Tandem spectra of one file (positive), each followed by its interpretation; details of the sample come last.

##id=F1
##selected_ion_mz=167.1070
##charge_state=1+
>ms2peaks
	79.055 : 27% C6H7+ (C4H8O2 lost)
	84.960 : 37%
	93.071 : 23% C7H9+ (C3H6O2 lost)
	102.971 : 18%
	107.086 : 100% C8H11+ (C2H4O2 lost)
	120.981 : 24%
	121.102 : 26% C9H13+ (CH2O2 lost)
	123.045 : 15% C7H7O2+ (C3H8 lost)
	126.056 : 31%
	167.106 : 15% C10H15O2+ (precursor)
Interpretation: C10H15O2+; most likely C10H14O2 as [M+H]+. No structure assigned. Retention 10.4 min.

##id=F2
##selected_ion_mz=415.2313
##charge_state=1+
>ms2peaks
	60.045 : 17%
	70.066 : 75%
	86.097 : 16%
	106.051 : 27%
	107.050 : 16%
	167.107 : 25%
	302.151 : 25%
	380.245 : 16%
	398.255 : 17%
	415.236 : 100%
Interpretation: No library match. No confident formula. By mass alone: 107.050 C7H7O+, 106.051 C3H8NO3+, 86.097 C5H12N+. Possible markers: 86.097 (leucine or isoleucine immonium). Retention 10.5 min.

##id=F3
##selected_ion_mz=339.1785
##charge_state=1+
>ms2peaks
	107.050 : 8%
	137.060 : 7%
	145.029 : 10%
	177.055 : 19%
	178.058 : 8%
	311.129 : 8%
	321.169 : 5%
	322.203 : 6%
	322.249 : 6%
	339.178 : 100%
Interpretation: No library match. No confident formula. Neutral losses: H2O to 321.169. By mass alone: 107.050 C7H7O+. Retention 10.5 min.

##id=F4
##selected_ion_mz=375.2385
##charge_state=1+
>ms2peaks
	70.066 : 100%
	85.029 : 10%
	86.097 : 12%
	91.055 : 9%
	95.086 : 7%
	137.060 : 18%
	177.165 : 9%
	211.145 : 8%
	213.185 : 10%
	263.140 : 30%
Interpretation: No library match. No confident formula. Neutral losses: C6H10O5 to 213.185. By mass alone: 95.086 C7H11+, 91.055 C7H7+, 86.097 C5H12N+, 85.029 C4H5O2+. Retention 10.5 min.

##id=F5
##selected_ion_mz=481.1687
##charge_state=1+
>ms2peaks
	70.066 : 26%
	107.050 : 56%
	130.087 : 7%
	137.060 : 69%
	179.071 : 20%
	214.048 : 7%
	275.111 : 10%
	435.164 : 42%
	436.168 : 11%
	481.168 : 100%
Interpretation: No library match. No confident formula. Neutral losses: CH2O2 to 435.164. By mass alone: 130.087 C6H12NO2+, 107.050 C7H7O+. Retention 10.5 min.

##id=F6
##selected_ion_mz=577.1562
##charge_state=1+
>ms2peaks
	103.040 : 9% C4H7O3+
	271.061 : 9% C15H11O5+
	283.061 : 21% C16H11O5+
	284.068 : 15%
	295.061 : 19% C17H11O5+
	313.071 : 100% C17H13O6+
	314.075 : 22%
	337.072 : 11% C19H13O6+
	559.146 : 16% C27H27O13+ (H2O lost)
	577.157 : 24% C27H29O14+ (precursor)
Interpretation: Tentatively Vitexin 6''-(3-hydroxy-3-methylglutarate), CC(O)(CC(=O)O)CC(=O)OCC1OC(c2c(O)cc(O)c3c(=O)cc(-c4ccc(O)cc4)oc23)C(O)C(O)C1O or a related isomer (C27H28O14, [M+H]+). Class: Flavonoids. Retention 10.5 min.
Possible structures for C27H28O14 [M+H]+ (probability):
34% Vitexin 6''-(3-hydroxy-3-methylglutarate), CC(O)(CC(=O)O)CC(=O)OCC1OC(c2c(O)cc(O)c3c(=O)cc(-c4ccc(O)cc4)oc23)C(O)C(O)C1O
66% not listed

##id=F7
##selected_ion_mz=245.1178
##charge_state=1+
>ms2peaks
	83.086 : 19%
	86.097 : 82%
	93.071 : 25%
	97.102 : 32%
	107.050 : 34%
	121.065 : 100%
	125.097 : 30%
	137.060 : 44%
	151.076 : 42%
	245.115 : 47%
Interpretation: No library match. No confident formula. By mass alone: 125.097 C8H13O+, 121.065 C8H9O+, 107.050 C7H7O+, 97.102 C7H13+, 93.071 C7H9+, 86.097 C5H12N+, 83.086 C6H11+. Possible markers: 86.097 (leucine or isoleucine immonium). Retention 10.5 min.

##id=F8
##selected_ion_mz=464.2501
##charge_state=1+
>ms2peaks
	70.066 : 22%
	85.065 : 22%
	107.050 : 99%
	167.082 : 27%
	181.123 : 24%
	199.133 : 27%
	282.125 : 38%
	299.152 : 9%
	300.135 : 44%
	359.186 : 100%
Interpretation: Ion formula probably C21H38NO10+. This spectrum alone may not be enough to confirm it. Retention 10.5 min.

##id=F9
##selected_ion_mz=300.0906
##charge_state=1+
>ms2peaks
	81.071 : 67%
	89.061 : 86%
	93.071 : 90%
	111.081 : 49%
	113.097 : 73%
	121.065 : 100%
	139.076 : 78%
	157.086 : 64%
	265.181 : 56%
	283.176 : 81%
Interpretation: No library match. Ranked ion formulas (unconfirmed): C13H18NO5S+ (score 0.75, explains 81%). If right, neutral C13H17NO5S, [M+H]+. Under C13H18NO5S+: fragment formulas: 157.086 C8H13O3+, 139.076 C8H11O2+, 121.065 C8H9O+, 113.097 C7H13O+, 111.081 C7H11O+, 93.071 C7H9+, 89.061 C4H9O2+, 81.071 C6H9+. Retention 10.5 min.

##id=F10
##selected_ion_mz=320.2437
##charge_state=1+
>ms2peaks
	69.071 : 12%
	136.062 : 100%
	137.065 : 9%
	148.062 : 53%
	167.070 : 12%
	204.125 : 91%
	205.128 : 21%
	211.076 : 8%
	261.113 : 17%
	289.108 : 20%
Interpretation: Ion formula probably C16H34NO5+. A better scan would help confirm this. Some main peaks are unassigned, so the spectrum may be mixed. Retention 10.5 min.

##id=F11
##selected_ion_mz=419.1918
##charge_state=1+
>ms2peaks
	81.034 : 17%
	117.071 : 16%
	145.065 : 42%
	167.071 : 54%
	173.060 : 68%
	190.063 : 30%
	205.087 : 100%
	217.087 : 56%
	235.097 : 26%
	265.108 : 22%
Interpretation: Reads as metal adduct ion. Retention 10.5 min.

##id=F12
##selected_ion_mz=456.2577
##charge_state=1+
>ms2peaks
	203.053 : 2% C6H12NaO6+
	351.215 : 20% C18H32NaO5+ (C3H7NO3 lost)
	352.219 : 4%
	369.226 : 9% C18H34NaO6+ (C3H5NO2 lost)
	394.257 : 10%
	395.259 : 3%
	413.217 : 10% C19H34NaO8+ (C2H5N lost)
	438.248 : 14% C21H37NNaO7+ (H2O lost)
	439.249 : 4%
	456.260 : 100% C21H39NNaO8+ (precursor)
Interpretation: C21H39NNaO8+; most likely C21H39NO8 as [M+Na]+. No structure assigned. Retention 10.5 min.

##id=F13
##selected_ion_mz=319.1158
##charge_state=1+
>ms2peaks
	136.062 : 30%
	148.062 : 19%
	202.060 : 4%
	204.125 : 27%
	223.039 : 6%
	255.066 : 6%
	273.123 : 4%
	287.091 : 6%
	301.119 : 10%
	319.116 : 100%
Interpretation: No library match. Ranked ion formulas (unconfirmed): C13H15N6O4+ (score 0.29, explains 64%). Neutral losses: CH4O to 287.091. By mass alone: 148.062 C6H6N5+, 136.062 C5H6N5+. Possible markers: 136.062 (protonated adenine). Retention 10.5 min.

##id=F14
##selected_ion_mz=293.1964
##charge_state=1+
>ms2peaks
	69.071 : 74% C5H9+
	81.071 : 42% C6H9+
	93.071 : 40% C7H9+
	95.086 : 42% C7H11+ (C7H18O6 lost)
	131.050 : 34% C9H7O+ (C5H22O5 lost)
	155.071 : 37% C8H11O3+ (C6H18O3 lost)
	161.133 : 49% C12H17+ (C2H12O6 lost)
	197.154 : 71% C12H21O2+ (C2H8O4 lost)
	221.154 : 39% C14H21O2+ (H8O4 lost)
	239.165 : 100% C14H23O3+ (3 H2O lost)
Interpretation: C14H29O6+; most likely C14H28O6 as [M+H]+. No structure assigned. Retention 10.5 min.

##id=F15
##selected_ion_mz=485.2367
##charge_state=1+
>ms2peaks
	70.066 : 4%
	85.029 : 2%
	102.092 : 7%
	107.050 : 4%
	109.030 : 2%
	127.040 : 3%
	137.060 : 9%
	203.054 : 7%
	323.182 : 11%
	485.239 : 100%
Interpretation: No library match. No confident formula. By mass alone: 137.060 C8H9O2+, 127.040 C6H7O3+, 107.050 C7H7O+, 102.092 C5H12NO+, 85.029 C4H5O2+. Retention 10.5 min.

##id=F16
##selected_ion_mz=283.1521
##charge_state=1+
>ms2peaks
	67.055 : 5% C5H7+
	81.071 : 6% C6H9+
	89.060 : 15% C4H9O2+ (C9H15NaO3 lost)
	93.071 : 4% C7H9+ (C6H15NaO5 lost)
	95.086 : 7% C7H11+ (C6H13NaO5 lost)
	114.962 : 17%
	133.086 : 6% C6H13O3+ (C7H11NaO2 lost)
	171.024 : 5%
	265.142 : 9% C13H22NaO4+ (H2O lost)
	283.152 : 100% C13H24NaO5+ (precursor)
Interpretation: Ion formula probably C13H24NaO5+. Retention 10.5 min.

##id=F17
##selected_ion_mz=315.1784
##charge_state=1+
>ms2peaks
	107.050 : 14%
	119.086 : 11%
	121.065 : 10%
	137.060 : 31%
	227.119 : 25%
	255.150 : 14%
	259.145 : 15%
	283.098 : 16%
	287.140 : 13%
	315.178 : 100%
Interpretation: Ion formula C14H28NaO6+; adduct and structure open. This ion alone may not settle the call. Retention 10.5 min.

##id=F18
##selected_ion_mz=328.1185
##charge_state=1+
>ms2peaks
	98.985 : 24%
	137.060 : 33% C8H9O2+ (C10H9NO3 lost)
	164.071 : 8% C9H10NO2+ (C9H8O3 lost)
	251.070 : 9%
	285.100 : 10% C16H15NO4+•
	293.082 : 11% C18H13O4+ (H2O + NH3 lost)
	300.124 : 27% C17H18NO4+ (CO lost)
	301.128 : 7%
	311.090 : 9%
	328.119 : 100% C18H18NO5+ (precursor)
Interpretation: Ion formula probably C18H18NO5+. Retention 10.6 min.

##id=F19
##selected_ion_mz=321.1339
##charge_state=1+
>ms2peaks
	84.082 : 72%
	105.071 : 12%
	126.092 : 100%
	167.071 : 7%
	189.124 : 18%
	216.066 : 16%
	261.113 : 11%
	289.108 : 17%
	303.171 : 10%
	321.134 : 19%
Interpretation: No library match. No confident formula. Neutral losses: CH4O to 289.108, C2H4O2 to 261.113. By mass alone: 126.092 C7H12NO+, 105.071 C8H9+, 84.082 C5H10N+. Possible markers: 84.082 (lysine or pipecolate immonium). Retention 10.6 min.

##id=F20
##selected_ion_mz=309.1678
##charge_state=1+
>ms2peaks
	79.055 : 11% C6H7+
	81.071 : 14% C6H9+
	91.055 : 11% C7H7+
	93.071 : 14% C7H9+
	107.086 : 8% C8H11+
	109.066 : 9% C7H9O+
	147.044 : 35% C9H7O2+ (C6H19NaO3 lost)
	273.186 : 8%
	291.197 : 21%
	309.169 : 100% C15H26NaO5+ (precursor)
Interpretation: C15H26NaO5+; most likely C15H26O5 as [M+Na]+. No structure assigned. Retention 10.6 min.

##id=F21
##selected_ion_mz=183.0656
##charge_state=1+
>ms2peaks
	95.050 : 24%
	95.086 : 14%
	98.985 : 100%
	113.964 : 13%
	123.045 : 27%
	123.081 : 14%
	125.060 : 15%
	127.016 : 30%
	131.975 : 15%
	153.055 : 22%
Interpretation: C9H11O4+; most likely C9H10O4 as [M+H]+. No structure assigned. Some main peaks are unassigned, so the spectrum may be mixed. Retention 10.6 min.

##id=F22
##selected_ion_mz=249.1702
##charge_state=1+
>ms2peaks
	73.066 : 100% C4H9O+ (C8H16O4 lost)
	85.029 : 24% C4H5O2+ (C8H20O3 lost)
	85.066 : 32% C5H9O+ (C7H16O4 lost)
	107.050 : 48% C7H7O+ (C5H18O4 lost)
	107.086 : 25% C8H11+ (C4H14O5 lost)
	159.081 : 28%
	163.076 : 23%
	172.087 : 24%
	214.099 : 35%
	231.139 : 32%
Interpretation: C12H25O5+; most likely C12H24O5 as [M+H]+. No structure assigned. Retention 10.6 min.

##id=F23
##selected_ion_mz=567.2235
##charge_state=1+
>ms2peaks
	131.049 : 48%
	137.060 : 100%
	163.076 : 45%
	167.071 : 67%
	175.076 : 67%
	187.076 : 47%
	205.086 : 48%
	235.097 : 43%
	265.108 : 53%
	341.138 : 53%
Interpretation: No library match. No confident formula. By mass alone: 131.049 C9H7O+. Retention 10.6 min.

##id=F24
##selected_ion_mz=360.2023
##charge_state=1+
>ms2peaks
	67.055 : 44% C5H7+
	91.055 : 43% C7H7+
	95.050 : 40% C6H7O+
	95.086 : 100% C7H11+
	107.050 : 87% C7H7O+
	137.060 : 100% C8H9O2+
	144.081 : 95% C10H10N+
	165.092 : 79% C10H13O2+ (C7H17NO5 lost)
	167.071 : 74% C9H11O3+ (C8H19NO4 lost)
	342.228 : 40%
Interpretation: Ion formula probably C17H30NO7+. Retention 10.6 min.

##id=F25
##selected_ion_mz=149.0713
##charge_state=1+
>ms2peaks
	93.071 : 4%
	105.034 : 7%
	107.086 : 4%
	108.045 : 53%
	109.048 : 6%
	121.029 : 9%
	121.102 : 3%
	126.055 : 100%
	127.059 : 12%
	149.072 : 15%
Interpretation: Ion formula probably C8H9N2O+. Some main peaks are unassigned, so the spectrum may be mixed. Retention 10.6 min.

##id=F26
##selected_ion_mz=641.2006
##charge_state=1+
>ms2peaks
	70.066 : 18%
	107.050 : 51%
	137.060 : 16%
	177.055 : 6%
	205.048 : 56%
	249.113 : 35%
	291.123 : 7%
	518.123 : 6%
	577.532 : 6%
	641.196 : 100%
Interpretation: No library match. No confident formula. By mass alone: 107.050 C7H7O+, 70.066 C4H8N+. Possible markers: 70.066 (proline immonium). Retention 10.6 min.

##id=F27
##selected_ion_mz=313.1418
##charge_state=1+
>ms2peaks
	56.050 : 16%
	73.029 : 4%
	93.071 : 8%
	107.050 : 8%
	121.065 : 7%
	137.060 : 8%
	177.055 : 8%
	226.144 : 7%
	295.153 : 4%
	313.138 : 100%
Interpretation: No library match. No confident formula. By mass alone: 121.065 C8H9O+, 107.050 C7H7O+, 93.071 C7H9+, 73.029 C3H5O2+. Retention 10.6 min.

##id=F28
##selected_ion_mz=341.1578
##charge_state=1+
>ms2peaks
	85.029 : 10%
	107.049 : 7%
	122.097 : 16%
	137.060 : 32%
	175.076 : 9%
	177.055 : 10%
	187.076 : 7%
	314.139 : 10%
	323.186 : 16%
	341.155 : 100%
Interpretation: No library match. No confident formula. By mass alone: 122.097 C8H12N+, 107.049 C7H7O+, 85.029 C4H5O2+. Retention 10.6 min.

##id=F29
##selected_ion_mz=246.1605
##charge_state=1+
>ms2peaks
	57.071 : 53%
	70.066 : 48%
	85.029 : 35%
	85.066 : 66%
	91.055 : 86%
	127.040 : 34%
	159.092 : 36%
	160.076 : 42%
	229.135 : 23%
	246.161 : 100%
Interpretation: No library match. No confident formula. Neutral losses: NH3 to 229.135. By mass alone: 160.076 C10H10NO+, 159.092 C10H11N2+, 91.055 C7H7+, 85.066 C5H9O+. Possible markers: 159.092 (tryptophan immonium), 91.055 (benzyl or tropylium). Retention 10.6 min.

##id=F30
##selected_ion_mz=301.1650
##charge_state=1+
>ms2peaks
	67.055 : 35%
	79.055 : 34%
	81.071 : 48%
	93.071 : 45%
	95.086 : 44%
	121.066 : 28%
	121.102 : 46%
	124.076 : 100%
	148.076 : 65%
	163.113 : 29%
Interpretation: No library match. No confident formula. Neutral losses: C6H12O6 to 121.102. By mass alone: 163.113 C11H15O+, 148.076 C9H10NO+, 124.076 C7H10NO+, 121.102 C9H13+, 121.066 C8H9O+, 95.086 C7H11+, 93.071 C7H9+, 81.071 C6H9+, 79.055 C6H7+. Retention 10.6 min.

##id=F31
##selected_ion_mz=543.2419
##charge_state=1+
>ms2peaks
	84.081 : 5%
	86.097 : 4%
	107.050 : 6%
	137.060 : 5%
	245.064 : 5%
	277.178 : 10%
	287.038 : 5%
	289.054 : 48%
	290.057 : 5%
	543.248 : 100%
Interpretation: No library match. No confident formula. By mass alone: 107.050 C7H7O+, 86.097 C5H12N+, 84.081 C5H10N+. Retention 10.6 min.

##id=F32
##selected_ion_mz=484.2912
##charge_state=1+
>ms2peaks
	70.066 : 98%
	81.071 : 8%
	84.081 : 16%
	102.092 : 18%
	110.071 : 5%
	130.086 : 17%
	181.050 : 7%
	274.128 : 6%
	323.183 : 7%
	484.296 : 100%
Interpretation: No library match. No confident formula. By mass alone: 102.092 C5H12NO+, 84.081 C5H10N+, 81.071 C6H9+. Possible markers: 84.081 (lysine or pipecolate immonium). Retention 10.6 min.

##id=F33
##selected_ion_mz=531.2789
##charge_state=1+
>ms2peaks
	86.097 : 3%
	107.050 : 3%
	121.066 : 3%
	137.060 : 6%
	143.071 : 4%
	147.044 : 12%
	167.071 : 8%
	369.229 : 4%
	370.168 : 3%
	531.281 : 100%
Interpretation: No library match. No confident formula. By mass alone: 143.071 C7H11O3+, 121.066 C8H9O+, 107.050 C7H7O+, 86.097 C5H12N+. Possible markers: 86.097 (leucine or isoleucine immonium). Retention 10.6 min.

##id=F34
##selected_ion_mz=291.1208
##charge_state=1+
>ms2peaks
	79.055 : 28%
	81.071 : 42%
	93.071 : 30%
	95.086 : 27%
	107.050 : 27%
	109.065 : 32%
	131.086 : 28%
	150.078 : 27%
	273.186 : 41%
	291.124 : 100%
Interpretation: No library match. No confident formula. By mass alone: 150.078 C6H8N5+, 131.086 C10H11+, 109.065 C7H9O+, 107.050 C7H7O+, 95.086 C7H11+, 93.071 C7H9+, 81.071 C6H9+, 79.055 C6H7+. Retention 10.6 min.

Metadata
Organism or sample type: Cyrtopodium glutiniferum
Instrument: Q Exactive Plus
Preparation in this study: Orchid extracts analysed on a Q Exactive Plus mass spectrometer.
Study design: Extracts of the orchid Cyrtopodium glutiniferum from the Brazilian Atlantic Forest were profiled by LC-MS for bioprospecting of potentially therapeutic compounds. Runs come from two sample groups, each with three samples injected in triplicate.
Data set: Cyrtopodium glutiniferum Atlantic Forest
